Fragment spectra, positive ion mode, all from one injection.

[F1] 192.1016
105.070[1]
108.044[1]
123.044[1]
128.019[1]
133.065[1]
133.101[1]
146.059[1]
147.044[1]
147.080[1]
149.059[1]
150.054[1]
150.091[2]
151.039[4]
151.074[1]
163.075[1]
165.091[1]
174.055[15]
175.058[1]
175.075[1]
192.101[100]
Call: The ion is C11H14NO2+. A better scan would help confirm this. It comes off at 2.1 min.

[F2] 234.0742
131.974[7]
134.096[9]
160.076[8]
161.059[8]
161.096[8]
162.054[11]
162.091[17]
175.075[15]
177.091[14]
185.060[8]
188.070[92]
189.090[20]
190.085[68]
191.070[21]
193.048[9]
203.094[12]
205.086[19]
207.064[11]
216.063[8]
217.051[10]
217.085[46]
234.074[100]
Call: Precursor loses HCN to 207.064, CO2 to 190.085. Fragments with one fitting formula: 162.091 C10H12NO+, 134.096 C9H12N+. It comes off at 2.1 min.

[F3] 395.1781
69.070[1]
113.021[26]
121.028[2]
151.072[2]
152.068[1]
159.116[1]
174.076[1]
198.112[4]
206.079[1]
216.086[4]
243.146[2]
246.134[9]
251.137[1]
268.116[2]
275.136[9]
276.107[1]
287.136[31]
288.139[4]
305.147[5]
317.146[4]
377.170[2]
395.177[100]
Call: Tentative composition C17H28N2NaO7+. (p = 0.68). It comes off at 2.1 min.
Peak assignments: 395.177 = precursor; 317.146 = C15H22N2NaO4+ (C2H6O3 lost); 305.147 = C14H22N2NaO4+ (C3H6O3 lost); 287.136 = C14H20N2NaO3+; 276.107 = C11H18NO7+; 275.136 = C13H20N2NaO3+; 268.116 = C11H19NNaO5+; 246.134 = C11H20NO5+; 243.146 = C13H20N2NaO+; 216.086 = C9H14NO5+; 206.079 = C9H13NNaO3+; 198.112 = C10H16NO3+; 174.076 = C7H12NO4+; 152.068 = C6H11NNaO2+; 151.072 = C7H12NaO2+; 121.028 = C7H5O2+; 113.021 = C3H6NaO3+; 69.070 = C5H9+

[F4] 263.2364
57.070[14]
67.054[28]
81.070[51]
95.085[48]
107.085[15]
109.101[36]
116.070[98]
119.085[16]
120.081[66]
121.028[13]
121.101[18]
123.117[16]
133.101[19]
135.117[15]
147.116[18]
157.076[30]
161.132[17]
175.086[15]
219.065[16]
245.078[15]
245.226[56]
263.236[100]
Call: Precursor loses H2O to 245.226. Fragments with one fitting formula: 161.132 C12H17+, 147.116 C11H15+, 135.117 C10H15+, 133.101 C10H13+, 123.117 C9H15+, 119.085 C9H11+, 109.101 C8H13+, 107.085 C8H11+, 95.085 C7H11+, 81.070 C6H9+, 67.054 C5H7+, 57.070 C4H9+. It comes off at 2.2 min.

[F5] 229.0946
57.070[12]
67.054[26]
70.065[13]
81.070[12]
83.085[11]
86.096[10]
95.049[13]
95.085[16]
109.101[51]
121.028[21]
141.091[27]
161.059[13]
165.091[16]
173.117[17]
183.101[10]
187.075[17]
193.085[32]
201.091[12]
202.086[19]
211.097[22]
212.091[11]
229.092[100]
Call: Fragments with one fitting formula: 165.091 C10H13O2+, 109.101 C8H13+, 95.085 C7H11+, 95.049 C6H7O+, 86.096 C5H12N+, 83.085 C6H11+, 81.070 C6H9+, 70.065 C4H8N+, 67.054 C5H7+, 57.070 C4H9+. Commonly read as 86.096 (leucine or isoleucine immonium), 70.065 (proline immonium), though other structures fit. It comes off at 2.2 min.

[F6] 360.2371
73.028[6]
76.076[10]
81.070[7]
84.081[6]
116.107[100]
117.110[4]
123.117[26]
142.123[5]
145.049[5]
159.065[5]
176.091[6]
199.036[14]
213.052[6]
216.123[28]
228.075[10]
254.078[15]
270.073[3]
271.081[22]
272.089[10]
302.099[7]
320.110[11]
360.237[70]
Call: Tentative composition C18H34NO6+. (p = 0.59). It comes off at 2.2 min.
Peak assignments: 360.237 = precursor; 216.123 = C10H18NO4+; 176.091 = C7H14NO4+; 159.065 = C7H11O4+; 145.049 = C6H9O4+; 142.123 = C8H16NO+; 123.117 = C9H15+; 116.107 = C6H14NO+; 84.081 = C5H10N+; 81.070 = C6H9+; 76.076 = C3H10NO+; 73.028 = C3H5O2+

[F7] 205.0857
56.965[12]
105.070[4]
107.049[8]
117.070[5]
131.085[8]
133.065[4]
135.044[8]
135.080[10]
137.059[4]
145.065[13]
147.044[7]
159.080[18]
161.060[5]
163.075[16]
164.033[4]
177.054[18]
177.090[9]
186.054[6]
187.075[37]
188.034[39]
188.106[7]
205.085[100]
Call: The ion is C12H13O3+. (p = 1.00). It comes off at 2.2 min.
Peak assignments: 205.085 = precursor; 187.075 = C12H11O2+ (H2O lost); 177.090 = C11H13O2+ (CO lost); 177.054 = C10H9O3+ (C2H4 lost); 163.075 = C10H11O2+ (C2H2O lost); 161.060 = C10H9O2+ (C2H4O lost); 159.080 = C11H11O+ (CH2O2 lost); 147.044 = C9H7O2+ (C3H6O lost); 145.065 = C10H9O+ (C2H4O2 lost); 137.059 = C8H9O2+ (C4H4O lost); 135.080 = C9H11O+ (C3H2O2 lost); 135.044 = C8H7O2+ (C4H6O lost); 133.065 = C9H9O+ (C3H4O2 lost); 131.085 = C10H11+ (C2H2O3 lost); 117.070 = C9H9+ (C3H4O3 lost); 107.049 = C7H7O+ (C5H6O2 lost); 105.070 = C8H9+

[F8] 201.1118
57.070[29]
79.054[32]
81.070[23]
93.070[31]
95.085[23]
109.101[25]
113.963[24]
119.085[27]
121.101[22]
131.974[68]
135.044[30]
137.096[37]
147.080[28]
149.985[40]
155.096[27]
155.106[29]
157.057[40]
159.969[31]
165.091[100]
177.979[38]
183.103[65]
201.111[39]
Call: Likely formula C10H16O4 ([M+H]+, ion C10H17O4+). It comes off at 2.2 min.

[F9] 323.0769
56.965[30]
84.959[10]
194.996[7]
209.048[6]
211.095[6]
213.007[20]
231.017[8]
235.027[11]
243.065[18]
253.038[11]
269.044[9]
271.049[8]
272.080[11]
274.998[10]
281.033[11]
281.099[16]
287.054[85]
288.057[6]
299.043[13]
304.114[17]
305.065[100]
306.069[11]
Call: Reads as metal adduct ion. (p = 0.63). It comes off at 2.3 min.

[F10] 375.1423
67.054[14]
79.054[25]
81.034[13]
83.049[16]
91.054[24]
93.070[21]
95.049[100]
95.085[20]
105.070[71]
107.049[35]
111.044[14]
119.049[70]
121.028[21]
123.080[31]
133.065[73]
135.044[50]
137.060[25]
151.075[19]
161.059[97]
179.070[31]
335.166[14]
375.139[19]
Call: Tentative composition C20H23O7+. (p = 0.81). It comes off at 2.3 min.
Peak assignments: 375.139 = precursor; 179.070 = C10H11O3+; 161.059 = C10H9O2+; 151.075 = C9H11O2+; 137.060 = C8H9O2+; 135.044 = C8H7O2+; 133.065 = C9H9O+; 123.080 = C8H11O+; 121.028 = C7H5O2+; 119.049 = C8H7O+; 111.044 = C6H7O2+; 107.049 = C7H7O+; 105.070 = C8H9+; 95.085 = C7H11+; 95.049 = C6H7O+; 93.070 = C7H9+; 91.054 = C7H7+; 83.049 = C5H7O+; 81.034 = C5H5O+; 79.054 = C6H7+; 67.054 = C5H7+

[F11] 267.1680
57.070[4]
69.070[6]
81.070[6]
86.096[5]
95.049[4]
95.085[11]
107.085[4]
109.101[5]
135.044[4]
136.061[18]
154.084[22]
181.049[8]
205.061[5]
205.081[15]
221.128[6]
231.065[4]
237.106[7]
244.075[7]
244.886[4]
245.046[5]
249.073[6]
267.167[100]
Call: Tentative composition C12H24N2NaO3+. Another ion of the same compound would help confirm this. It comes off at 2.3 min.

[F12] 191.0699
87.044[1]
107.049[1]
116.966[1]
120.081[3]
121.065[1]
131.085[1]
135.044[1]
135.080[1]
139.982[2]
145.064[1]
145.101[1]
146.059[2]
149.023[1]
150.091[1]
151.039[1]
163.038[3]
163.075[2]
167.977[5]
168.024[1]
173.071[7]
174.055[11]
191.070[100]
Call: Likely calcium adduct ion: CaC5H15N2O3+. (p = 0.59). It comes off at 2.3 min.

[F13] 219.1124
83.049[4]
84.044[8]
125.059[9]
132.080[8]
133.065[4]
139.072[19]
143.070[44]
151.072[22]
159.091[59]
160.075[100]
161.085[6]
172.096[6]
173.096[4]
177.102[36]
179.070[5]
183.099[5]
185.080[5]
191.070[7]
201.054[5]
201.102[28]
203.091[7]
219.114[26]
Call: Likely formula C12H14N2O2 ([M+H]+, ion C12H15N2O2+). (p = 0.82). It comes off at 2.3 min.
Peak assignments: 219.114 = precursor; 201.102 = C12H13N2O+ (H2O lost); 177.102 = C10H13N2O+ (C2H2O lost); 160.075 = C10H10NO+ (C2H5NO lost); 159.091 = C10H11N2+ (C2H4O2 lost); 133.065 = C9H9O+ (C3H6N2O lost); 132.080 = C9H10N+ (C3H5NO2 lost); 125.059 = C7H9O2+ (C5H6N2 lost); 84.044 = C4H6NO+; 83.049 = C5H7O+

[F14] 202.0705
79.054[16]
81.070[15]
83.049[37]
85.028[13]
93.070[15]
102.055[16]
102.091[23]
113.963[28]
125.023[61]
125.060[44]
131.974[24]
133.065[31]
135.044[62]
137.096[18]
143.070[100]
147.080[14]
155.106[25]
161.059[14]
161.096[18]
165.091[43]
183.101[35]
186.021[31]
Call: Tentative composition C8H12NO5+. A better scan would help confirm this. It comes off at 2.3 min.

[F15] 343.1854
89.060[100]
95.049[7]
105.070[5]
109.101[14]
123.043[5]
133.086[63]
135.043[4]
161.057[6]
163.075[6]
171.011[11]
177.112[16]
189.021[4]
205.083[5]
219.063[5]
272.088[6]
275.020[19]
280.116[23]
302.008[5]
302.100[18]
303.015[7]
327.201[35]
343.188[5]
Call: Tentative composition C16H27N2O6+. (p = 0.59). It comes off at 2.3 min.
Peak assignments: 343.188 = precursor; 177.112 = C8H17O4+; 163.075 = C10H11O2+; 135.043 = C8H7O2+; 133.086 = C6H13O3+; 123.043 = C7H7O2+; 109.101 = C8H13+; 105.070 = C8H9+; 95.049 = C6H7O+; 89.060 = C4H9O2+

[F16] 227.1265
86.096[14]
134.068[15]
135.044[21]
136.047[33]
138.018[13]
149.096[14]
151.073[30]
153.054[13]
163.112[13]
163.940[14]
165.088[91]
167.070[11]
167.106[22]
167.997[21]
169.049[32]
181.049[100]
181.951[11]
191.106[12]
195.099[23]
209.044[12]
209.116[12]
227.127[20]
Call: Precursor loses H2O to 209.116, 2 H2O to 191.106, C2H4O2 to 167.106, CH2O2 + H2O to 163.112. Fragments with one fitting formula: 169.049 C8H9O4+, 163.112 C11H15O+, 153.054 C8H9O3+, 149.096 C10H13O+, 86.096 C5H12N+. It comes off at 2.3 min.

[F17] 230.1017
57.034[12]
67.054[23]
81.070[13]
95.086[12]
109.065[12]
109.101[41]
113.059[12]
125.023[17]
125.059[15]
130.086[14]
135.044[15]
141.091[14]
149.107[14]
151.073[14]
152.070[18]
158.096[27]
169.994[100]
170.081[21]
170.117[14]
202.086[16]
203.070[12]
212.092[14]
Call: The ion is C10H16NO5+. A better scan would help confirm this. (p = 0.98). It comes off at 2.3 min.
Peak assignments: 212.092 = C10H14NO4+ (H2O lost); 170.081 = C8H12NO3+ (C2H4O2 lost); 152.070 = C8H10NO2+ (C2H6O3 lost); 141.091 = C8H13O2+ (C2H3NO3 lost); 135.044 = C8H7O2+ (C2H9NO3 lost); 130.086 = C6H12NO2+; 125.059 = C7H9O2+; 125.023 = C6H5O3+; 113.059 = C6H9O2+; 109.101 = C8H13+; 109.065 = C7H9O+; 95.086 = C7H11+; 81.070 = C6H9+; 67.054 = C5H7+; 57.034 = C3H5O+

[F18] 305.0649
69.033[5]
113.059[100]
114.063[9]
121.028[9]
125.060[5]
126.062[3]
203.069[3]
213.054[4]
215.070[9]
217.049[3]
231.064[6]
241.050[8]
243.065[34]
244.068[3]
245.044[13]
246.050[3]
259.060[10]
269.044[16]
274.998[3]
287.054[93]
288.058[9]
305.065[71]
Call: The ion is C15H13O7+. (p = 1.00). It comes off at 2.3 min.
Peak assignments: 305.065 = precursor; 287.054 = C15H11O6+ (H2O lost); 269.044 = C15H9O5+ (2 H2O lost); 259.060 = C14H11O5+ (CH2O2 lost); 245.044 = C13H9O5+ (C2H4O2 lost); 243.065 = C14H11O4+ (CH2O3 lost); 241.050 = C14H9O4+ (CH2O2 + H2O lost); 231.064 = C13H11O4+ (C2H2O3 lost); 215.070 = C13H11O3+ (C2H2O4 lost); 125.060 = C7H9O2+; 121.028 = C7H5O2+; 69.033 = C4H5O+

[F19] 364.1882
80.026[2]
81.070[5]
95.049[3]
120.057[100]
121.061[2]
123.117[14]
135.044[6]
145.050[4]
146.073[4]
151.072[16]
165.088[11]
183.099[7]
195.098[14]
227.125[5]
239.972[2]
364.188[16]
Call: Likely formula C17H30ClNO5 ([M+H]+, ion C17H31ClNO5+). (p = 0.79). It comes off at 2.4 min.
Peak assignments: 364.188 = precursor; 135.044 = C8H7O2+; 123.117 = C9H15+; 120.057 = C5H11ClN+; 81.070 = C6H9+
Candidates for C17H30ClNO5 [M+H]+, with the chance of each: CC1(C)CC(OC(=O)CCC(=O)OCCO)CC(C)(C)N1CCCl (in silico): 18%; something else: 82%

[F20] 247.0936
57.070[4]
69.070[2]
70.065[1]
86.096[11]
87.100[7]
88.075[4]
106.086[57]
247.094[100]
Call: Fragments with one fitting formula: 106.086 C4H12NO2+, 88.075 C4H10NO+, 86.096 C5H12N+, 57.070 C4H9+. Commonly read as 86.096 (leucine or isoleucine immonium), though other structures fit. It comes off at 2.4 min.

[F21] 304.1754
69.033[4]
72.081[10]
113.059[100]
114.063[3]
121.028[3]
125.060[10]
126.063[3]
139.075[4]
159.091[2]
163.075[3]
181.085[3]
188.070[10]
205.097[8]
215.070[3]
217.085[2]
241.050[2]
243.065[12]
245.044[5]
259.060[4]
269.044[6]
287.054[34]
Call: Tentatively C=C(C)C(=O)OCCOCCOCCOC(=O)C(=C)C (C14H22O6, [M+NH4]+). (p = 0.62). It comes off at 2.4 min.
Peak assignments: 188.070 = C11H10NO2+; 125.060 = C7H9O2+; 113.059 = C6H9O2+
Candidates for C14H22O6 [M+NH4]+, with the chance of each: C=C(C)C(=O)OCCOCCOCCOC(=O)C(=C)C: 62%; something else: 38%

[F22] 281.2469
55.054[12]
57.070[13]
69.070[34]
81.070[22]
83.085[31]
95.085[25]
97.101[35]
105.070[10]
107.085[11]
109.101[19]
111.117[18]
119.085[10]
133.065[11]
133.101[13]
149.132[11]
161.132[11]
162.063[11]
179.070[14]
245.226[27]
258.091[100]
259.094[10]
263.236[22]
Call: The ion is C18H33O2+. (p = 1.00). It comes off at 2.4 min.
Peak assignments: 263.236 = C18H31O+ (H2O lost); 245.226 = C18H29+ (2 H2O lost); 149.132 = C11H17+; 133.101 = C10H13+; 119.085 = C9H11+; 111.117 = C8H15+; 109.101 = C8H13+; 107.085 = C8H11+; 105.070 = C8H9+; 97.101 = C7H13+; 95.085 = C7H11+; 83.085 = C6H11+; 81.070 = C6H9+; 69.070 = C5H9+; 57.070 = C4H9+; 55.054 = C4H7+

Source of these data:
Species: Alternaria
Mass spectrometer: Q Exactive
Material: fungal culture extract
Extract: ethyl acetate
Time: 3 weeks
Method: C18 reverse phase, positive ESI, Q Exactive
Study: Chemical and Genetic Fungal Diversity
MassIVE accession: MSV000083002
